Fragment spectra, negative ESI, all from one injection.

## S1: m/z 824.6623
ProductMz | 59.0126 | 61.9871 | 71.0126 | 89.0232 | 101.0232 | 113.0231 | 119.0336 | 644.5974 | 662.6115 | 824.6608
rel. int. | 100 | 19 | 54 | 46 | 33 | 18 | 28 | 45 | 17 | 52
Ion formula C48H90NO9-; adduct and structure open. Eluted at 7.3 min. CE 40.

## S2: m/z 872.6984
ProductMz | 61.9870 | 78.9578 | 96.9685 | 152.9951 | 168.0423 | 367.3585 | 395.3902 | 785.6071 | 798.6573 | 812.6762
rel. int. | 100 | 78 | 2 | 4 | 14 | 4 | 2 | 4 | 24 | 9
Ion formula probably C49H96N2O8P-. The selected precursor is its M+1 isotope peak. Eluted at 7.4 min. CE 40.

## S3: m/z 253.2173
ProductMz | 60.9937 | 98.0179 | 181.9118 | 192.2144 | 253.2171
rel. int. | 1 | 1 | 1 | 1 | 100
Ion formula probably C16H29O2-. This scan alone may not settle the call. Eluted at 7.4 min. CE 40.

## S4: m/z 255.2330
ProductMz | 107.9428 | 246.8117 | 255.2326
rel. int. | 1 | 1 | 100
Ion formula probably C16H31O2-. This scan alone may not settle the call. Eluted at 7.4 min. CE 40.

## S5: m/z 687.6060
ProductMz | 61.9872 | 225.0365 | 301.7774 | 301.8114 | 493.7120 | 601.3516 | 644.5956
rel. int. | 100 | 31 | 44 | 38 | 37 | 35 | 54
Reads as inorganic or metal-containing ion. Confidence 0.65. Eluted at 7.4 min. CE 40.

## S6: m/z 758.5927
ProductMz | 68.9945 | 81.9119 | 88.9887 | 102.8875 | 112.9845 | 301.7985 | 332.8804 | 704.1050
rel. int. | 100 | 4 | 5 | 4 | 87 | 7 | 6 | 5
Ion formula probably C44H81NNaO7-. This ion alone may not settle the call. Eluted at 7.4 min. CE 40.

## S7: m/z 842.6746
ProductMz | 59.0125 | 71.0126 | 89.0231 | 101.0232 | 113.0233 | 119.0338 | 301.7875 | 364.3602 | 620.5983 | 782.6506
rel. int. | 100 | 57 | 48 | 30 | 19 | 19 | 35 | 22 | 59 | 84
Ion formula C48H92NO10-; adduct and structure open. Eluted at 7.4 min. CE 40.

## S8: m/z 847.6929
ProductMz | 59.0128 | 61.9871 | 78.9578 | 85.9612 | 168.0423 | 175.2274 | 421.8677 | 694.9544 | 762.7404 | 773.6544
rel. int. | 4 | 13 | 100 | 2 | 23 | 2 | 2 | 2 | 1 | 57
Ion formula C47H96N2O8P-; adduct and structure open. Eluted at 7.4 min. CE 40.

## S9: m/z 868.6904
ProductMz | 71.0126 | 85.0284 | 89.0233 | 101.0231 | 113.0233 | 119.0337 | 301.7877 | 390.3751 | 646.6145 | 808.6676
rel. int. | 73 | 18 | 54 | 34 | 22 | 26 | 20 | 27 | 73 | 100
Likely formula C48H91NO8 ([M+CH3COO]-, ion C50H94NO10-). Eluted at 7.4 min. CE 40.

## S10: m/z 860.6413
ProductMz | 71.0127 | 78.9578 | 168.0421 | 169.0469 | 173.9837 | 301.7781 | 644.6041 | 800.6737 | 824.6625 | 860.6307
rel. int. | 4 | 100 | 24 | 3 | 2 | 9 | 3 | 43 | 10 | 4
Ion formula C47H91NO10P-; adduct and structure open. This scan alone may not settle the call. Eluted at 7.3 min. CE 40.

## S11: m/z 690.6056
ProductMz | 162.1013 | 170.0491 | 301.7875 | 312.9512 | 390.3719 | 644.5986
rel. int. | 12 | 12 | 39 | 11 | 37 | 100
Ion formula C43H80NO5-; adduct and structure open. Eluted at 7.5 min. CE 40.

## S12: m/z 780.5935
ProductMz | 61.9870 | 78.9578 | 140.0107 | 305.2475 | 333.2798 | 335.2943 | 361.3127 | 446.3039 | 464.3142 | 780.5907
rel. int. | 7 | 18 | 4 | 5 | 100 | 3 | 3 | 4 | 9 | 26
A weak lead: PE O-40:4, C45H84NO7P, [M-H]-. Confidence 0.51. Eluted at 7.3 min. CE 40.
Assigned peaks: m/z 140.0107 C2H7NO4P-; m/z 305.2475 C20H33O2-; m/z 333.2798 C22H37O2-; m/z 464.3142 C23H47NO6P-; m/z 780.5907 precursor

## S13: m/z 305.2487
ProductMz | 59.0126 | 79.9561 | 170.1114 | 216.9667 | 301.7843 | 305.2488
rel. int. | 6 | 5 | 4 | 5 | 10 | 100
Ion formula probably C20H33O2-. This scan alone may not settle the call. Eluted at 7.4 min. CE 40.

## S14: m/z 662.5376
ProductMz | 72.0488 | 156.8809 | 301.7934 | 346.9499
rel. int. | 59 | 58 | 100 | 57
Reads as inorganic or metal-containing ion. Confidence 0.65. Eluted at 7.3 min. CE 40.

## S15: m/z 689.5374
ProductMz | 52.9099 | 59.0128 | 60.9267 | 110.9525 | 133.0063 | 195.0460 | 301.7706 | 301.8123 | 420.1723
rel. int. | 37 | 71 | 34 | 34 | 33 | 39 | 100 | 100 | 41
Ion formula probably C42H73O7-. Some main peaks are unassigned, so the spectrum may be mixed. Eluted at 7.3 min. CE 40.

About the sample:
Organism or sample type: Homo sapiens; Rickettsia parkeri
MS platform: Thermo Q Exactive HF hybrid Orbitrap
This injection: material: A549 cells; strain: A549; time: 4 days; treatment: Rickettsia parkeri infection
Study: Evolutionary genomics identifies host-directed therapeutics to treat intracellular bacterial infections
